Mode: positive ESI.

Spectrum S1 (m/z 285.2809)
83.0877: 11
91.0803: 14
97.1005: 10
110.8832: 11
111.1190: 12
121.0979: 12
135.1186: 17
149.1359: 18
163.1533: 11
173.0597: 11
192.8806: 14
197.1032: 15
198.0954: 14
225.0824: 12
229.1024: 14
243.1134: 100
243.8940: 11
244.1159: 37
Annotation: Tentative composition C18H37O2+. A better scan would help confirm this. Some main peaks are unassigned, so the spectrum may be mixed. RT 345 s.

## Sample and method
Sample origin: Homo sapiens
MS platform: maXis
Preparation in this study: Blood plasma untargeted LC-MS/MS on a maXis qTOF, positive mode.
Run details: treatment: probe drugs (omeprazole, dextromethorphan, caffeine, midazolam); material: blood plasma; method: LC-MS/MS positive mode maXis; clinical group: before antibiotics; time: 000 min after dosing
Dataset: INN - Drug Metabolism Blood
